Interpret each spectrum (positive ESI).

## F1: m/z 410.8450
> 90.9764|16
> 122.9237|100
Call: Reads as inorganic or metal-containing ion. Confidence 0.80. Energy setting: 40.

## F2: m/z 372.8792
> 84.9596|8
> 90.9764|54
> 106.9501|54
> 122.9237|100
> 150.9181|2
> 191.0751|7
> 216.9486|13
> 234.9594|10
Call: Reads as inorganic or metal-containing ion. Confidence 0.65. Energy setting: 40.

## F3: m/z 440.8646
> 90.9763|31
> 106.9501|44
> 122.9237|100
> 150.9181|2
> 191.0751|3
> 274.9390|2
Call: Reads as inorganic or metal-containing ion. Confidence 0.80. Energy setting: 40.

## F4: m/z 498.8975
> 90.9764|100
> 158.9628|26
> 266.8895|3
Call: Reads as inorganic or metal-containing ion. Confidence 0.80. Energy setting: 40.

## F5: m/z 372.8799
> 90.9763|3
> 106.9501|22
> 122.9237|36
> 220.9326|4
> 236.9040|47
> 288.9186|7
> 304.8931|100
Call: Reads as inorganic or metal-containing ion. Confidence 0.80. Energy setting: 15.

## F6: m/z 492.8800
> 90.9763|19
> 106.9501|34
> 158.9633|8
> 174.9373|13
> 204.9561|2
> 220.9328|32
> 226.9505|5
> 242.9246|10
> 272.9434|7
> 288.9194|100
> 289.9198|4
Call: Reads as inorganic or metal-containing ion. Confidence 0.80. Energy setting: 25.

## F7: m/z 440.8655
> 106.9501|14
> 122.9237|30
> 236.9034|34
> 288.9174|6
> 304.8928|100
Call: Reads as inorganic or metal-containing ion. Confidence 0.80. Energy setting: 15.

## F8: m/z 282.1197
> 81.0449|3
> 83.0605|2
> 84.0445|9 = C4H6NO+
> 95.0605|3
> 96.0683|13
> 97.0762|44 = C5H9N2+
> 114.0662|100 = C4H8N3O+
> 123.0554|39 = C6H7N2O+
> 125.0710|58 = C6H9N2O+
> 134.0965|26 = C9H12N+
> 141.0660|3
> 169.0608|14 = C7H9N2O3+
Call: Best ion formula, uncertain: C11H16N5O4+. Confidence 0.80. Energy setting: 50.

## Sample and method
Organism listed for the study: Homo sapiens
Title: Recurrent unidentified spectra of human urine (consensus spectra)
